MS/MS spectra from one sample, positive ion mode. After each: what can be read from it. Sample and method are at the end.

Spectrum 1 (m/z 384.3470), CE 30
15 to 50%: m/z 60.0805 [C3H10N+] 65.9866 123.1170 [C9H15+] 359.7354
over 50%: m/z 85.0281 [C4H5O2+] 88.1122 [C5H14N+]
ID: Ion formula probably C23H46NO3+. Confidence 0.82. The spectrum may be mixed. Retention time: 1.7 min.

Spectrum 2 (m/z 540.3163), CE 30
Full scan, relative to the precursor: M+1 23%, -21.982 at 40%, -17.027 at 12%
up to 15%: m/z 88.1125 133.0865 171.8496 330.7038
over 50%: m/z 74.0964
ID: Small ions: 74.0964 C4H12N+. Retention time: 1.7 min.

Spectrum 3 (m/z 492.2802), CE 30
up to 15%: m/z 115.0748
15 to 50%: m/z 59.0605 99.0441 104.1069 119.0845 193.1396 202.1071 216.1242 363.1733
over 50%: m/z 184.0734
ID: Small ions: 115.0748 C6H11O2+, 104.1069 C5H14NO+, 99.0441 C5H7O2+, 59.0605 C2H7N2+. The spectrum may be mixed. Retention time: 1.7 min.

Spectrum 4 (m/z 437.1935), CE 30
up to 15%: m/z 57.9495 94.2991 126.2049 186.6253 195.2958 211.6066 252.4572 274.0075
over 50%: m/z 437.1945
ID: Ion formula probably C24H30NaO6+. This scan alone may not settle the call. The spectrum may be mixed. Retention time: 1.7 min.

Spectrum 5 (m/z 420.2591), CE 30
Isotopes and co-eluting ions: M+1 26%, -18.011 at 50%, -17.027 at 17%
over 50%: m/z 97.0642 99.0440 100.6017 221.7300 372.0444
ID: Ion formula probably C20H38NO8+. This scan alone may not settle the call. Much of the strong signal is not assigned to this ion. Retention time: 1.7 min.

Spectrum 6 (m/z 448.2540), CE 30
15 to 50%: m/z 53.0531 93.0861 97.0645 [C6H9O+] 99.0447 [C5H7O2+] 103.1185 113.0597 [C6H9O2+] 123.1170 [C9H15+]
over 50%: m/z 88.1119 [C5H14N+]
ID: Ion formula probably C21H38NO9+. Confidence 0.57. The spectrum may be mixed. Retention time: 1.7 min.

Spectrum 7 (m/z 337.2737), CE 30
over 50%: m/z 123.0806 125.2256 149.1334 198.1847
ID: Ion formula probably C21H37O3+. This scan alone may not settle the call. The spectrum may be mixed. Retention time: 1.7 min.

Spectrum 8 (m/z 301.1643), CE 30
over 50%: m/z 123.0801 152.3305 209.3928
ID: Ion formula probably C15H25O6+. Another ion of the same compound would help confirm this. The spectrum may be mixed. Retention time: 1.7 min.

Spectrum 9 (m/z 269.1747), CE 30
15 to 50%: m/z 85.8925 123.0804 [C8H11O+] 123.1165 [C9H15+] 160.9451 165.0916 [C10H13O2+]
over 50%: m/z 109.1011 [C8H13+] 251.1994
ID: Ion formula C15H25O4+; adduct and structure open. This scan alone may not settle the call. Confidence 0.96. The spectrum may be mixed. Retention time: 1.7 min.

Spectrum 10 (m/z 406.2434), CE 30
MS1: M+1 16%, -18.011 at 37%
15 to 50%: m/z 385.0912
over 50%: m/z 88.1119 [C5H14N+]
ID: Ion formula probably C19H36NO8+. This scan alone may not settle the call. Confidence 0.90. Retention time: 1.7 min.

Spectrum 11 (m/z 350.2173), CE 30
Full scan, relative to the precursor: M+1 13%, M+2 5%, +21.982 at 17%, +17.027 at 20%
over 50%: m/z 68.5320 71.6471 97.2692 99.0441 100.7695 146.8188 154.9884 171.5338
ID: Ion formula C16H32NO7+; adduct and structure open. This scan alone may not settle the call. Much of the strong signal is not assigned to this ion. Retention time: 1.7 min.

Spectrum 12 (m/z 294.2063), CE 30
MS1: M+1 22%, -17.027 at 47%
up to 15%: m/z 57.8997 99.0594 199.2492
15 to 50%: m/z 57.0699 [C4H9+] 203.1074
over 50%: m/z 221.1167 [C13H17O3+ (C4H11N lost)]
ID: Ion formula C17H28NO3+; adduct and structure open. This scan alone may not settle the call. Confidence 0.95. Retention time: 1.8 min.

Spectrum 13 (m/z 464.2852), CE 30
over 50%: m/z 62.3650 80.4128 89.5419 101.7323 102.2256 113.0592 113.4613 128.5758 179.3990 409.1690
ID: Ion formula probably C22H42NO9+. Another ion of the same compound would help confirm this. Much of the strong signal is not assigned to this ion. The spectrum may be mixed. Retention time: 1.8 min.

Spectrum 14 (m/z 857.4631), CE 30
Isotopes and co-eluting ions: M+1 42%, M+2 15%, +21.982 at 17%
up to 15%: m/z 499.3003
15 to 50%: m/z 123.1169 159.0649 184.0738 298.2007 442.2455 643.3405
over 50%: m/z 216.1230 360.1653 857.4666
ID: Small ions: 159.0649 C7H11O4+, 123.1169 C9H15+. Retention time: 1.8 min.

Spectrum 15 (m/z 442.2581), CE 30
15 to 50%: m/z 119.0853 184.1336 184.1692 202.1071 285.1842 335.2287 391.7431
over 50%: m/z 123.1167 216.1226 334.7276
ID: Small ions: 123.1167 C9H15+, 119.0853 C9H11+. The spectrum may be mixed. Retention time: 1.8 min.

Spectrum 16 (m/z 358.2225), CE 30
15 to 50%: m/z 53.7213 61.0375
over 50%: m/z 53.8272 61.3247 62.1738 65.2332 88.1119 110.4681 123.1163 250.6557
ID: Ion formula probably C18H32NO6+. This scan alone may not settle the call. Much of the strong signal is not assigned to this ion. The spectrum may be mixed. Retention time: 1.8 min.

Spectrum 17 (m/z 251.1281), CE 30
15 to 50%: m/z 50.4736 53.8230
over 50%: m/z 133.0644 [C9H9O+]
ID: Ion formula probably C14H19O4+. This scan alone may not settle the call. Confidence 0.88. The spectrum may be mixed. Retention time: 1.8 min.

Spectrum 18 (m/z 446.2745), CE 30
15 to 50%: m/z 60.0807 [C3H10N+] 245.7753
over 50%: m/z 85.0283 [C4H5O2+] 88.1122 [C5H14N+]
ID: Ion C22H40NO8+, likely [M+H]+ of C22H39NO8; structure open. Likely class: Fatty Acyls. This scan alone may not settle the call. Confidence 0.84. The spectrum may be mixed. Retention time: 1.8 min.

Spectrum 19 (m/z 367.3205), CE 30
15 to 50%: m/z 91.9240 121.1011 [C9H13+] 135.1169 [C10H15+] 169.1221 [C10H17O2+] 233.8626 298.8633
over 50%: m/z 109.1010 [C8H13+] 113.0961 [C7H13O+] 123.1170 [C9H15+]
ID: Ion formula probably C23H43O3+. Confidence 0.65. The spectrum may be mixed. Retention time: 1.8 min.

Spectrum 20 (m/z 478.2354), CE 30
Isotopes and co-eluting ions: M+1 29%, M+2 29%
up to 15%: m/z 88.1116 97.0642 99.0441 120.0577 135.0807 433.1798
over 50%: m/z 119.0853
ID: Small ions: 135.0807 C9H11O+, 119.0853 C9H11+. Retention time: 1.8 min.

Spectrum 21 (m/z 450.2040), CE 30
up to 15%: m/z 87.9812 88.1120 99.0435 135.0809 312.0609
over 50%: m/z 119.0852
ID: Small ions: 119.0852 C9H11+, 99.0435 C5H7O2+, 88.1120 C5H14N+. Tentative formulas, best first: C23H33NO6P+ (score 0.40, explains 81%); C24H33ClNO5+ (score 0.18, explains 81%). The spectrum may be mixed. Retention time: 1.8 min.

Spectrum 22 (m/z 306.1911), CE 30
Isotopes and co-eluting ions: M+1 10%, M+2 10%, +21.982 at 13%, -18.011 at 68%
over 50%: m/z 53.9262 91.0512 97.0646 [C6H9O+] 113.0592 [C6H9O2+]
ID: Ion formula C14H28NO6+; adduct and structure open. This scan alone may not settle the call. Confidence 0.92. Retention time: 1.8 min.
Structure candidates for C14H24O6 [M+NH4]+, most likely first: triethyl pentane-1,3,5-tricarboxylate, CCOC(=O)CCC(CCC(=O)OCC)C(=O)OCC, p=0.08 | triethyl 1,2-dimethylpropane-1,1,3-tricarboxylate, CCOC(=O)CC(C)C(C)(C(=O)OCC)C(=O)OCC, p=0.03 | other, p=0.89

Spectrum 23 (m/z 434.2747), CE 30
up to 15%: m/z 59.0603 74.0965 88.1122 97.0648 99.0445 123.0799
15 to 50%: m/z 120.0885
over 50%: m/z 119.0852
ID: Small ions: 119.0852 C9H11+, 88.1122 C5H14N+. The spectrum may be mixed. Retention time: 1.8 min.

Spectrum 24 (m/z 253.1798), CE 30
15 to 50%: m/z 107.9663
over 50%: m/z 83.0856 [C6H11+] 109.1012 [C8H13+] 113.0592 [C6H9O2+] 123.0802 [C8H11O+] 127.8842 146.9977 177.1269 [C12H17O+ (C3H8O2 lost)] 248.1561
ID: Ion formula probably C15H25O3+. Confidence 0.87. The spectrum may be mixed. Retention time: 1.8 min.

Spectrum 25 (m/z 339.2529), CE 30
over 50%: m/z 97.1015 [C7H13+] 121.1011 [C9H13+] 123.0803 [C8H11O+] 123.1166 [C9H15+] 127.1117 [C8H15O+] 137.1330 [C10H17+] 139.1121 [C9H15O+] 155.1436 [C10H19O+] 169.1226 [C10H17O2+] 321.2787
ID: Ion formula probably C20H35O4+. Confidence 0.68. The spectrum may be mixed. Retention time: 1.8 min.
Structure candidates for C20H34O4 [M+H]+, most likely first: CCC=CC(CC)CC(=O)C=C(C)CC(CC)C(O)CC(=O)OC, p=0.11 | CC(C)C1CC(CC(C)(C)C2C(C(=O)O)C2(C)C)CCC1C(=O)O, p=0.05 | other, p=0.84

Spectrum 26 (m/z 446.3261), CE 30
15 to 50%: m/z 97.0644 [C6H9O+] 102.1272 [C6H16N+] 115.0741 139.8917
over 50%: m/z 85.0283 [C4H5O2+] 88.1122 [C5H14N+] 446.3266 [C27H44NO4+ precursor]
ID: Ion formula probably C27H44NO4+. This scan alone may not settle the call. Confidence 0.89. The spectrum may be mixed. Retention time: 1.8 min.

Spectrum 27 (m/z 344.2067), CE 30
15 to 50%: m/z 72.9158 87.0370 113.0959 [C7H13O+]
over 50%: m/z 88.1121 [C5H14N+]
ID: Ion formula probably C17H30NO6+. Another ion of the same compound would help confirm this. Confidence 0.84. The spectrum may be mixed. Retention time: 1.8 min.

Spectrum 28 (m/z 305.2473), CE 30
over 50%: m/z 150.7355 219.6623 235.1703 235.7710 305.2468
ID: Ion formula C20H33O2+; adduct and structure open. This scan alone may not settle the call. The spectrum may be mixed. Retention time: 1.8 min.

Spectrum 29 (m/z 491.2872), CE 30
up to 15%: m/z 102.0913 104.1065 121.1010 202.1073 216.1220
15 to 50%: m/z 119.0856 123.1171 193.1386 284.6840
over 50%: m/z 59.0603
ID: Small ions: 121.1010 C9H13+, 119.0856 C9H11+, 104.1065 C5H14NO+, 102.0913 C5H12NO+, 59.0603 C2H7N2+. The spectrum may be mixed. Retention time: 1.8 min.

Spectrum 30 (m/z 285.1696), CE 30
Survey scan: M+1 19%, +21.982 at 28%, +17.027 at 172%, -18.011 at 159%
15 to 50%: m/z 110.9954 150.8532 186.9968
over 50%: m/z 113.0962 [C7H13O+]
ID: Ion formula C15H25O5+; adduct and structure open. This scan alone may not settle the call. Confidence 0.98. Retention time: 1.8 min.
Structure candidates for C15H24O5 [M+H]+, most likely first: Dihydroartemisinin, CC1CCC2C(C)C(O)OC3OC4(C)CCC1C32OO4, p=0.08 | O=C(OCC1CCCC(O)C1)OCC1CCC2OC2C1, p=0.03 | other, p=0.89

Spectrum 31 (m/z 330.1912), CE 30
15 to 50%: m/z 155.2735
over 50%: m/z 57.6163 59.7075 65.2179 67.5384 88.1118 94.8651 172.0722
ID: Ion formula probably C16H28NO6+. This scan alone may not settle the call. Much of the strong signal is not assigned to this ion. The spectrum may be mixed. Retention time: 1.8 min.

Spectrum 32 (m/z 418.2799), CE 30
15 to 50%: m/z 96.9952 126.9726 149.9166
over 50%: m/z 74.0962 [C4H12N+] 88.1121 [C5H14N+] 102.1279 [C6H16N+] 155.1060 [C9H15O2+]
ID: Ion formula probably C21H40NO7+. This scan alone may not settle the call. Confidence 0.69. The spectrum may be mixed. Retention time: 1.8 min.

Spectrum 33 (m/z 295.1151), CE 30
15 to 50%: m/z 109.1006 [C8H13+] 123.0800 [C8H11O+] 123.1167 [C9H15+] 124.0604 147.0493 149.0951 [C10H13O+] 278.0762
over 50%: m/z 295.1153 [C13H20NaO6+ precursor]
ID: Ion C13H20NaO6+, likely [M+Na]+ of C13H20O6; structure open. Another ion of the same compound would help confirm this. Confidence 0.86. The spectrum may be mixed. Retention time: 1.8 min.

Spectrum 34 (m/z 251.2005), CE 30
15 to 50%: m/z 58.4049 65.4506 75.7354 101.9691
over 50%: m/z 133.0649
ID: Ion formula C16H27O2+; adduct and structure open. This scan alone may not settle the call. Much of the strong signal is not assigned to this ion. The spectrum may be mixed. Retention time: 1.8 min.

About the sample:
Organism or sample type: Caenorhabditis elegans
Instrument: Thermo Orbitrap ID-X Tribrid
Sample metadata: genotype: osm-8(dr170) mutant; medium: NGM plates with OP50, 51 mM NaCl; time: day 1 adult; material: whole worms (day 1 adults); method: positive mode lipidomics, C18; chromatography: Reversed phase; Thermo Accucore Vanquish C18+ UHPLC (100 x 2.1mm, 1.5um)
Study: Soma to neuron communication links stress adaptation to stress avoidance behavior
